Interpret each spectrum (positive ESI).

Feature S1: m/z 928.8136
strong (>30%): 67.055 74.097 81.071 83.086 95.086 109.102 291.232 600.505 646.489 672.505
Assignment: Small ions: 109.102 C8H13+, 95.086 C7H11+, 83.086 C6H11+, 81.071 C6H9+, 74.097 C4H12N+, 67.055 C5H7+. No confident formula. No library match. The spectrum may be mixed. Retention 19.9 min. Energy setting: 27.5.

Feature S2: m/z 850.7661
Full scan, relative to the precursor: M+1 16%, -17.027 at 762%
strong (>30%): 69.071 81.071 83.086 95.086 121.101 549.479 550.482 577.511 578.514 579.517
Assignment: Small ions: 95.086 C7H11+, 83.086 C6H11+, 81.071 C6H9+, 69.071 C5H9+. No confident formula. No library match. Retention 19.3 min. Energy setting: 27.5.

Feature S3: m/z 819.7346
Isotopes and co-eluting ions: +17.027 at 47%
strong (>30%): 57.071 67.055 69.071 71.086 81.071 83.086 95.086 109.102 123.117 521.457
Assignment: Small ions: 123.117 C9H15+, 109.102 C8H13+, 95.086 C7H11+, 83.086 C6H11+, 81.071 C6H9+, 71.086 C5H11+, 69.071 C5H9+, 67.055 C5H7+. No confident formula. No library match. Retention 19.5 min. Energy setting: 27.5.

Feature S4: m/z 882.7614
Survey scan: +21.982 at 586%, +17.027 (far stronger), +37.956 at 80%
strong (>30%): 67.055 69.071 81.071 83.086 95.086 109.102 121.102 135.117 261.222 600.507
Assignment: Small ions: 109.102 C8H13+, 95.086 C7H11+, 83.086 C6H11+, 81.071 C6H9+, 69.071 C5H9+, 67.055 C5H7+. No confident formula. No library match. Retention 19.7 min. Energy setting: 27.5.

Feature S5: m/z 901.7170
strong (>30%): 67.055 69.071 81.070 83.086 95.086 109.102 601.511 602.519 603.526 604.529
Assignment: Small ions: 109.102 C8H13+, 95.086 C7H11+, 83.086 C6H11+, 81.070 C6H9+, 69.071 C5H9+, 67.055 C5H7+. No confident formula. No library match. The spectrum may be mixed. Retention 19.5 min. Energy setting: 27.5.

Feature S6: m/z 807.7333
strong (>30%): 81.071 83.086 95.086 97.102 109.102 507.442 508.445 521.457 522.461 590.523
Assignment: Small ions: 109.102 C8H13+, 97.102 C7H13+, 95.086 C7H11+, 83.086 C6H11+, 81.071 C6H9+. No confident formula. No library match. Retention 19.9 min. Energy setting: 27.5.

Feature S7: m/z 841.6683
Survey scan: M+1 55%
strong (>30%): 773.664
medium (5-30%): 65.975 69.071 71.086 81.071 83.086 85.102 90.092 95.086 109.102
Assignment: Composition C51H94KO6+; not identified further. Another ion of the same compound would help confirm this. Retention 19.9 min. Energy setting: 27.5.

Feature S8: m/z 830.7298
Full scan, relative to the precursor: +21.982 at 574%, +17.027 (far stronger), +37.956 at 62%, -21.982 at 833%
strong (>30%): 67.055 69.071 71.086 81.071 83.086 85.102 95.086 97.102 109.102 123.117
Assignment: Tentative composition C53H97O6+. Retention 19.7 min. Energy setting: 27.5.

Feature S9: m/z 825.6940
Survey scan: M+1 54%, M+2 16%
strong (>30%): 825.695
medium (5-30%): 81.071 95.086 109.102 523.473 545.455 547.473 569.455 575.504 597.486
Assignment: Ion C51H94NaO6+, likely [M+Na]+ of C51H94O6; structure open. Class: Glycerolipids. Retention 19.8 min. Energy setting: 27.5.
Peak formulas, by exact mass: m/z 825.695 C51H94NaO6+ (precursor) | m/z 597.486 C37H66NaO4+ | m/z 569.455 C35H62NaO4+ | m/z 545.455 C33H62NaO4+ | m/z 109.102 C8H13+ | m/z 95.086 C7H11+ | m/z 81.071 C6H9+

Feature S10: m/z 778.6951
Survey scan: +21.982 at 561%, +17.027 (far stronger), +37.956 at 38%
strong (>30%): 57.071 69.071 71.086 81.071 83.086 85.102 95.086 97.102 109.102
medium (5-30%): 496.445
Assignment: Small ions: 109.102 C8H13+, 97.102 C7H13+, 95.086 C7H11+, 85.102 C6H13+, 83.086 C6H11+, 81.071 C6H9+, 71.086 C5H11+, 69.071 C5H9+. No confident formula. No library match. Retention 19.6 min. Energy setting: 27.5.

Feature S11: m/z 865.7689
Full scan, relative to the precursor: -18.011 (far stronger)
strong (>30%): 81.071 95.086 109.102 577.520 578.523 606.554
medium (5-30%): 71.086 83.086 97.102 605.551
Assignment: Small ions: 109.102 C8H13+, 97.102 C7H13+, 95.086 C7H11+, 83.086 C6H11+, 81.071 C6H9+, 71.086 C5H11+. No confident formula. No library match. Retention 19.5 min. Energy setting: 27.5.

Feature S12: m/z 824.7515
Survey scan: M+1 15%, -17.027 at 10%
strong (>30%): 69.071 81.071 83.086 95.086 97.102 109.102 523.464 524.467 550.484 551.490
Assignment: Small ions: 109.102 C8H13+, 97.102 C7H13+, 95.086 C7H11+, 83.086 C6H11+, 81.071 C6H9+, 69.071 C5H9+. No confident formula. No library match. Retention 19.5 min. Energy setting: 27.5.

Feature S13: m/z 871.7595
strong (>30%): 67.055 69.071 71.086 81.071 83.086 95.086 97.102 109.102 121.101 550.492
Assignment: Tentative composition C55H100NO6+. Retention 19.5 min. Energy setting: 27.5.

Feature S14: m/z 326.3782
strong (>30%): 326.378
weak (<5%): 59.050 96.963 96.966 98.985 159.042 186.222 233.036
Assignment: Tentative composition C22H48N+. Retention 19.4 min. Energy setting: 27.5.

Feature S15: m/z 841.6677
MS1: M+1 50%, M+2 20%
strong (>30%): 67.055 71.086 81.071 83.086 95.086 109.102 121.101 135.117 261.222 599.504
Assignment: Tentative composition C51H94KO6+. Retention 19.3 min. Energy setting: 27.5.
Peak formulas, by exact mass: m/z 599.504 C39H67O4+ | m/z 261.222 C18H29O+ | m/z 109.102 C8H13+ | m/z 95.086 C7H11+ | m/z 83.086 C6H11+ | m/z 81.071 C6H9+ | m/z 71.086 C5H11+ | m/z 67.055 C5H7+

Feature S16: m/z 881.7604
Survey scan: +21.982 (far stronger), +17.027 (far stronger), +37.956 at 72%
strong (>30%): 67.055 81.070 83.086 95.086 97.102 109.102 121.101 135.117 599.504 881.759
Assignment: Tentative composition C57H101O6+. Another ion of the same compound would help confirm this. Retention 19.6 min. Energy setting: 27.5.
Peak formulas, by exact mass: m/z 881.759 C57H101O6+ (precursor) | m/z 599.504 C39H67O4+ | m/z 109.102 C8H13+ | m/z 97.102 C7H13+ | m/z 95.086 C7H11+ | m/z 83.086 C6H11+ | m/z 81.070 C6H9+ | m/z 67.055 C5H7+

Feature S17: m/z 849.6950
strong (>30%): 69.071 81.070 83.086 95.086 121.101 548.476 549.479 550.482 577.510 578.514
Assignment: Tentative composition C53H94NaO6+. A better scan would help confirm this. The spectrum may be mixed. Retention 19.3 min. Energy setting: 27.5.

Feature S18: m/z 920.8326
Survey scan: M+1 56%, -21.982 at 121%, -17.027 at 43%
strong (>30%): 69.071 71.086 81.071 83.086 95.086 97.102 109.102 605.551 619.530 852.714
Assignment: Tentative composition C57H110NO7+. Retention 19.8 min. Energy setting: 27.5.
Peak formulas, by exact mass: m/z 619.530 C39H71O5+ | m/z 605.551 C39H73O4+ | m/z 109.102 C8H13+ | m/z 97.102 C7H13+ | m/z 95.086 C7H11+ | m/z 83.086 C6H11+ | m/z 81.071 C6H9+ | m/z 71.086 C5H11+ | m/z 69.071 C5H9+

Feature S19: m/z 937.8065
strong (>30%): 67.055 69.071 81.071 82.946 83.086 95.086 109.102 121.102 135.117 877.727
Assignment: Composition C60H106NO6+; not identified further. Class: Glycerolipids. What was isolated is the M+1 isotope of that ion. Retention 19.8 min. Energy setting: 27.5.

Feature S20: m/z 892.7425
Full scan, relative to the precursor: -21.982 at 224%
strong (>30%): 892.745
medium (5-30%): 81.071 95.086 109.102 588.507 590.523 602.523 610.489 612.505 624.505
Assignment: Tentative composition C56H100NaO6+. Class: Glycerolipids. What was isolated is the M+1 isotope of that ion. Retention 19.9 min. Energy setting: 27.5.

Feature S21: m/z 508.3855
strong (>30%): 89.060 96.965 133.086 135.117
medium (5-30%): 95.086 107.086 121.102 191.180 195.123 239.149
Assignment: Ion C26H54NO8+, likely [M+NH4]+ of C26H50O8; structure open. Retention 19.7 min. Energy setting: 27.5.
Peak formulas, by exact mass: m/z 239.149 C10H23O6+ | m/z 195.123 C8H19O5+ | m/z 191.180 C14H23+ | m/z 133.086 C6H13O3+ | m/z 107.086 C8H11+ | m/z 95.086 C7H11+ | m/z 89.060 C4H9O2+

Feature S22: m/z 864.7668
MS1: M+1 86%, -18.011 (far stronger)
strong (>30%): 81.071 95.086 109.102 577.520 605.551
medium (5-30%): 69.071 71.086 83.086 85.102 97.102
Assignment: Small ions: 109.102 C8H13+, 97.102 C7H13+, 95.086 C7H11+, 85.102 C6H13+, 83.086 C6H11+, 81.071 C6H9+, 71.086 C5H11+, 69.071 C5H9+. No confident formula. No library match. Retention 19.5 min. Energy setting: 27.5.

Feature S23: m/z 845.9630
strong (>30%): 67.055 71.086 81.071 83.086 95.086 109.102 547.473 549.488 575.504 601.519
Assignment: Small ions: 109.102 C8H13+, 95.086 C7H11+, 83.086 C6H11+, 81.071 C6H9+, 71.086 C5H11+, 67.055 C5H7+. No confident formula. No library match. The spectrum may be mixed. Retention 19.6 min. Energy setting: 27.5.

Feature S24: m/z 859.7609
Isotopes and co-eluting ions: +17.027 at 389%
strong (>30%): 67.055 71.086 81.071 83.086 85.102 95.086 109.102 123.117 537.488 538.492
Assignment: Tentative composition C54H100NO6+. Retention 19.9 min. Energy setting: 27.5.

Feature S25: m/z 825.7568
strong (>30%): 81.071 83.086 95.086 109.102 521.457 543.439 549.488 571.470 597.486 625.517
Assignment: Small ions: 109.102 C8H13+, 95.086 C7H11+, 83.086 C6H11+, 81.071 C6H9+. No confident formula. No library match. The spectrum may be mixed. Retention 19.4 min. Energy setting: 27.5.

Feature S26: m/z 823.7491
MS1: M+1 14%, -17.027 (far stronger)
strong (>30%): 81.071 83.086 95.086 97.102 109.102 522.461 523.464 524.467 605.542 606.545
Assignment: Composition C50H99N2O6+; not identified further. Another ion of the same compound would help confirm this. Retention 19.3 min. Energy setting: 27.5.
Peak formulas, by exact mass: m/z 605.542 C38H71NO4+• | m/z 109.102 C8H13+ | m/z 97.102 C7H13+ | m/z 95.086 C7H11+ | m/z 83.086 C6H11+ | m/z 81.071 C6H9+

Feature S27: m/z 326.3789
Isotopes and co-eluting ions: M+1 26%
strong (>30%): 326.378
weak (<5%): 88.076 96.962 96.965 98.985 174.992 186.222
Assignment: Tentative composition C22H48N+. Retention 19.9 min. Energy setting: 27.5.

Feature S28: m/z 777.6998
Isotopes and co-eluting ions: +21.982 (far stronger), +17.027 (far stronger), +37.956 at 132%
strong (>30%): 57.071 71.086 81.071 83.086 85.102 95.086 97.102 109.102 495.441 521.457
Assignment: Tentative composition C49H93O6+. Retention 19.6 min. Energy setting: 27.5.
Peak formulas, by exact mass: m/z 521.457 C33H61O4+ | m/z 495.441 C31H59O4+ | m/z 109.102 C8H13+ | m/z 97.102 C7H13+ | m/z 95.086 C7H11+ | m/z 85.102 C6H13+ | m/z 83.086 C6H11+ | m/z 81.071 C6H9+ | m/z 71.086 C5H11+ | m/z 57.071 C4H9+

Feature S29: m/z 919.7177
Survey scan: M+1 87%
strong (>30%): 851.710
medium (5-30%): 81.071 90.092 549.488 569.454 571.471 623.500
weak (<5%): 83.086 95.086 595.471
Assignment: Composition C57H100KO6+; not identified further. Another ion of the same compound would help confirm this. Retention 19.6 min. Energy setting: 27.5.

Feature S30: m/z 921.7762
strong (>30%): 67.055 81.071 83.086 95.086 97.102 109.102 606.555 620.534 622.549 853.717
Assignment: Composition C59H102NO6+; not identified further. Class: Glycerolipids. What was isolated is the M+1 isotope of that ion. The spectrum may be mixed. Retention 19.4 min. Energy setting: 27.5.

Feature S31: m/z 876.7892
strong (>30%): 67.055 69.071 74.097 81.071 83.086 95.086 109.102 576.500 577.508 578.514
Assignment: Small ions: 109.102 C8H13+, 95.086 C7H11+, 83.086 C6H11+, 81.071 C6H9+, 74.097 C4H12N+, 69.071 C5H9+, 67.055 C5H7+. No confident formula. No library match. The spectrum may be mixed. Retention 19.3 min. Energy setting: 27.5.

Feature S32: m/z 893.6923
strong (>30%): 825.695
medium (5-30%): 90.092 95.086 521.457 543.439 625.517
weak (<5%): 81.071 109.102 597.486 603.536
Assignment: Small ions: 95.086 C7H11+, 90.092 C4H12NO+. No confident formula. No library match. Retention 19.4 min. Energy setting: 27.5.

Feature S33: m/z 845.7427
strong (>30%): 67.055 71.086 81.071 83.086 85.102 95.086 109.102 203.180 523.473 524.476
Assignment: Tentative composition C53H98NO6+. Retention 19.3 min. Energy setting: 27.5.

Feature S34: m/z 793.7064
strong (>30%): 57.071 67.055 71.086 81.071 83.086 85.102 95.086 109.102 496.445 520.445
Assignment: Small ions: 109.102 C8H13+, 95.086 C7H11+, 85.102 C6H13+, 83.086 C6H11+, 81.071 C6H9+, 71.086 C5H11+, 67.055 C5H7+. No confident formula. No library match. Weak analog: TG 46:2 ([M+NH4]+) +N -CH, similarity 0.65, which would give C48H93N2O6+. Retention 19.4 min. Energy setting: 27.5.

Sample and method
Sample origin: Homo sapiens
Acquired on: Thermo Q Exactive Orbitrap
Clinical group: healthy
Extract: hexane phase (neutral lipids)
Material: adipose tissue
This injection: sample source: Abdominal WAT; chromatography: Reversed phase; Thermo Accucore C18 (150 x 2.1mm,2.6um); extraction phase: HEX
Project: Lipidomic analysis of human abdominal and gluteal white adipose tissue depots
